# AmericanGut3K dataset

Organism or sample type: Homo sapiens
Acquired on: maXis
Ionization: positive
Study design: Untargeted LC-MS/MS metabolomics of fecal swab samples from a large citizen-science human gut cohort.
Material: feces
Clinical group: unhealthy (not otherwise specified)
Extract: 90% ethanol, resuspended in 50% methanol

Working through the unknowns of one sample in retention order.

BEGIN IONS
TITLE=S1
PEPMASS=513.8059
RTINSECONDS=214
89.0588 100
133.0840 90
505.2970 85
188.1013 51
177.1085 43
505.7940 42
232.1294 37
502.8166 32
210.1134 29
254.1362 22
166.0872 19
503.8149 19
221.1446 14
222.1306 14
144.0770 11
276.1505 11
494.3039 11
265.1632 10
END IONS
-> By mass alone: 89.0588 C4H9O2+. No confident formula. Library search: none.

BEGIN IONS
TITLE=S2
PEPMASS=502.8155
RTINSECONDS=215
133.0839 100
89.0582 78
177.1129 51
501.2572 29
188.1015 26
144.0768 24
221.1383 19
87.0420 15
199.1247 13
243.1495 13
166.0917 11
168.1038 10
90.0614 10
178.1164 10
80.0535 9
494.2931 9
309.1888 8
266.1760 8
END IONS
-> No confident formula. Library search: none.

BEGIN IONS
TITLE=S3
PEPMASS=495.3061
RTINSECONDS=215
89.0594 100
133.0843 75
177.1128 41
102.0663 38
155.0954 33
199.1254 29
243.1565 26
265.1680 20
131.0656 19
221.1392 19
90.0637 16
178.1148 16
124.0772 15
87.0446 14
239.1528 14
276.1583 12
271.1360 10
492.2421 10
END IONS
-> By mass alone: 89.0594 C4H9O2+, 87.0446 C4H7O2+. No confident formula. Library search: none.

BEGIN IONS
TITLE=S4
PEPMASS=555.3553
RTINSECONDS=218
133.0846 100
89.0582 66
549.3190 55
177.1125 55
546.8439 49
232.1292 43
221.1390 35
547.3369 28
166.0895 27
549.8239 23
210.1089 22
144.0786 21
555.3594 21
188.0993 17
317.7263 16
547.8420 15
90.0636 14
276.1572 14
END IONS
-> Tentative composition C30H51O9+. A better scan would help confirm this. Much of the strong signal is not assigned to this ion.

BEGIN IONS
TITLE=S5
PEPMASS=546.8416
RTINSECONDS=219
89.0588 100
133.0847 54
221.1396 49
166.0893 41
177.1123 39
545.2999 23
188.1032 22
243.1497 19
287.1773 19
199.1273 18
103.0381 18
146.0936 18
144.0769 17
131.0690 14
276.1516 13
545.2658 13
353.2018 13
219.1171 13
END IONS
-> By mass alone: 103.0381 C4H7O3+, 89.0588 C4H9O2+. No confident formula. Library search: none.

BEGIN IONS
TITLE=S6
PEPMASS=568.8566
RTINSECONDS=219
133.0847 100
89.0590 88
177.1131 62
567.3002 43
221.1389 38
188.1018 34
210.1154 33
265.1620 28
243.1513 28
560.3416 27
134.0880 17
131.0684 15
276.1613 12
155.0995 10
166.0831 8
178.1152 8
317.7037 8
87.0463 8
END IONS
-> By mass alone: 89.0590 C4H9O2+. No confident formula. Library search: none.

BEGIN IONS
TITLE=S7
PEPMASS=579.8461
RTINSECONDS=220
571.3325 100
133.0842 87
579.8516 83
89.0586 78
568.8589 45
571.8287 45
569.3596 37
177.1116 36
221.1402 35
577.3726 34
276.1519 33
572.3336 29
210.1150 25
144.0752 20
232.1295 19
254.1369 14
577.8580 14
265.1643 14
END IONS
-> By mass alone: 89.0586 C4H9O2+. No confident formula. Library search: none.

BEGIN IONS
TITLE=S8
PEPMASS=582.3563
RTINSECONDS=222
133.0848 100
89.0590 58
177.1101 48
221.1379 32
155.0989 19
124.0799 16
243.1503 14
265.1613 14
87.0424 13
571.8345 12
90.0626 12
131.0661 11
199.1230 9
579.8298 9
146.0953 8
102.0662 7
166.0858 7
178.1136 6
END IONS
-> By mass alone: 146.0953 C10H12N+, 89.0590 C4H9O2+. No confident formula. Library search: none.

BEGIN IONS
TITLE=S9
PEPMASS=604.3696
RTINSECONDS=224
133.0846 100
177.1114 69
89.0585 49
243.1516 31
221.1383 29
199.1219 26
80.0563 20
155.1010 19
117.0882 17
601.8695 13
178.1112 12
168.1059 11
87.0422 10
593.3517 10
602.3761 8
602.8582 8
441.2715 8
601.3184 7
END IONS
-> Tentative composition C30H54NO11+. A better scan would help confirm this.

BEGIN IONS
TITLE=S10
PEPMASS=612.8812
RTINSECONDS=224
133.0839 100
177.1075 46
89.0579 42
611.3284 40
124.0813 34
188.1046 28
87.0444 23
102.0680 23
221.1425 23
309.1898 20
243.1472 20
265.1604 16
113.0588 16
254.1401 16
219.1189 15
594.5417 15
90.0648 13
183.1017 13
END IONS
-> By mass alone: 87.0444 C4H7O2+. No confident formula. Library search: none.

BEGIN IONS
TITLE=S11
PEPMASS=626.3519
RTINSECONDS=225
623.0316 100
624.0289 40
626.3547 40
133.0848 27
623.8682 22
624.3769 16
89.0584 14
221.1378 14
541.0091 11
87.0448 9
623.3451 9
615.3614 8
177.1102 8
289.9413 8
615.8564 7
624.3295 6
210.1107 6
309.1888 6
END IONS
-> Tentative composition C30H53NNaO11+. Another ion of the same compound would help confirm this. Much of the strong signal is not assigned to this ion.

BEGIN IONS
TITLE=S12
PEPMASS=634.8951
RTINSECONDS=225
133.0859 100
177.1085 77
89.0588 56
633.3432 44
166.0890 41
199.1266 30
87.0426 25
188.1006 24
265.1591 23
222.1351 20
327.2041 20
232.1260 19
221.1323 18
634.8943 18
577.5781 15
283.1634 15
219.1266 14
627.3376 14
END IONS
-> By mass alone: 133.0859 C6H13O3+, 89.0588 C4H9O2+. No confident formula. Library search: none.

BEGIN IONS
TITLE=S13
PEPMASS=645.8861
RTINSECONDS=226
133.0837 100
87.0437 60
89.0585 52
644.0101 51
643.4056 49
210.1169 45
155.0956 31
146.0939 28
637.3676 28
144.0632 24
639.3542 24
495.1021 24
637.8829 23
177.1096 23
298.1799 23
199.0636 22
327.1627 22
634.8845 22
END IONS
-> By mass alone: 89.0585 C4H9O2+, 87.0437 C4H7O2+. No confident formula. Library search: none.

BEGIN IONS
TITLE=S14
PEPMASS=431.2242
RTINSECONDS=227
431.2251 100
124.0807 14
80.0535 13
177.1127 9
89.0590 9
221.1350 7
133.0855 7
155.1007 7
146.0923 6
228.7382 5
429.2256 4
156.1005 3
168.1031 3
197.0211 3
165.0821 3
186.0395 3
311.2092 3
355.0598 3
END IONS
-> By mass alone: 89.0590 C4H9O2+. No confident formula. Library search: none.

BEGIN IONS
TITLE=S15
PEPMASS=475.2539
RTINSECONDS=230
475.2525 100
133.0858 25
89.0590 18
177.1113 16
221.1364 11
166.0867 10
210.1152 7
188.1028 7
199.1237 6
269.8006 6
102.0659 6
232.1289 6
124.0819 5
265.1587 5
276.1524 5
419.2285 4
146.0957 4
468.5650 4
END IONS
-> By mass alone: 166.0867 C9H12NO2+, 146.0957 C10H12N+, 89.0590 C4H9O2+. No confident formula. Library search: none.

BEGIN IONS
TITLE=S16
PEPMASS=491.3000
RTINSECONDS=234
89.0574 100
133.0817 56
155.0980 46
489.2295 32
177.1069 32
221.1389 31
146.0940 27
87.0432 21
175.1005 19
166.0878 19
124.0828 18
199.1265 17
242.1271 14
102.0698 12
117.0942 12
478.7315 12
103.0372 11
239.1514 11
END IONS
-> Tentative composition C28H43O7+. A better scan would help confirm this. Much of the strong signal is not assigned to this ion.

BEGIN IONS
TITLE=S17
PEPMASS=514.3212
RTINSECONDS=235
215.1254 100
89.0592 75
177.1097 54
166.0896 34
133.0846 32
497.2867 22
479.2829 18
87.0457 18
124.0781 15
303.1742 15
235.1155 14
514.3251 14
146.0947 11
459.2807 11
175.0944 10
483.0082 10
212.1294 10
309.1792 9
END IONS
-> Tentative composition C23H48NO11+. A better scan would help confirm this. Much of the strong signal is not assigned to this ion.

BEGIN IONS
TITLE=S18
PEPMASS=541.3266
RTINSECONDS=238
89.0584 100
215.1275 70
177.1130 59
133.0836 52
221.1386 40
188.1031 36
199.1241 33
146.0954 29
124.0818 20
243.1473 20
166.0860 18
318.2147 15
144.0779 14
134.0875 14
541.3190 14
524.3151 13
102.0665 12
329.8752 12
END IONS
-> By mass alone: 146.0954 C10H12N+. No confident formula. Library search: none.

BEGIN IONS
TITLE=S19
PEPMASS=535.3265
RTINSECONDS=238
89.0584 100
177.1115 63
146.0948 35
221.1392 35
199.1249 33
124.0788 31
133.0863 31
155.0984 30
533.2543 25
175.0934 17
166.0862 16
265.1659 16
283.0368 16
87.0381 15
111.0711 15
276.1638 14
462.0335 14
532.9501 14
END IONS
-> Tentative composition C30H47O8+. A better scan would help confirm this.

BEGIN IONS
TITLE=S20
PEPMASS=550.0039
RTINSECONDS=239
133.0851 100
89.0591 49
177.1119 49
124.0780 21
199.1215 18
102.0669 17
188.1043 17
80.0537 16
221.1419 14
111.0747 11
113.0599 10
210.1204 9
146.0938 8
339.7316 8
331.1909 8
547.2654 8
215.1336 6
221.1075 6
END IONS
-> By mass alone: 113.0599 C6H9O2+, 89.0591 C4H9O2+. No confident formula. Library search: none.

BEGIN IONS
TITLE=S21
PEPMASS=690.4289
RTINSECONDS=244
690.4230 100 C31H64NO15+ (precursor)
215.1267 62 C11H19O4+
673.4050 16
303.1852 14
216.1290 10
259.1499 9
656.3579 7
89.0610 7
133.0854 7 C6H13O3+
655.3820 6
688.1971 6
688.3891 5
329.1990 5
217.1268 4
225.1815 4
339.1834 4
284.0899 4 C16H14NO4+
124.0840 4
END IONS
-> C31H64NO15+; most likely C31H60O15 as [M+NH4]+. No structure assigned. A better scan would help confirm this. (p = 0.86).
Candidates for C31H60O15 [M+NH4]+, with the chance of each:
- O=C(O)CCCCCCCC(=O)OCCOCCOCCOCCOCCOCCOCCOCCOCCOCCOCCO (in silico) 0.16
- other 0.84

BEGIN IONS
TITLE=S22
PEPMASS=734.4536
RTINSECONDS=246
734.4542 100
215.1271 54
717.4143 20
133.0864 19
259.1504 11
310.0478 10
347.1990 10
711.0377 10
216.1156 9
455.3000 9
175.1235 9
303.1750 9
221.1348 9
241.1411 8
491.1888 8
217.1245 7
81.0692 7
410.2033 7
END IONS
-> Ion formula C33H68NO16+; adduct and structure open. A better scan would help confirm this.

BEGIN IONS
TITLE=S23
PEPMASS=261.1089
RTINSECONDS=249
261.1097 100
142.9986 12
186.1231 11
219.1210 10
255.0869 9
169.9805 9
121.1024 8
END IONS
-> Ion formula C13H18NaO4+; adduct and structure open. Another ion of the same compound would help confirm this.

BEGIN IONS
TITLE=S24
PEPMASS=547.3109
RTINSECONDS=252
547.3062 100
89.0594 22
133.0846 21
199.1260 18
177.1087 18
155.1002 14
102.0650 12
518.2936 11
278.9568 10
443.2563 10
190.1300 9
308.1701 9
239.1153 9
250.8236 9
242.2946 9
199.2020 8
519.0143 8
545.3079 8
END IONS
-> Tentative composition C27H47O11+. A better scan would help confirm this.

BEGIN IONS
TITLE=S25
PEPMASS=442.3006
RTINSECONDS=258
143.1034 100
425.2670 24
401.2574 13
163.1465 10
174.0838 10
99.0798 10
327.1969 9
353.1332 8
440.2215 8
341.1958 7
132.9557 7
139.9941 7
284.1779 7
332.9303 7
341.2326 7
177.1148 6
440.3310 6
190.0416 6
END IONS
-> Ion formula C20H44NO9+; adduct and structure open. A better scan would help confirm this. Much of the strong signal is not assigned to this ion.
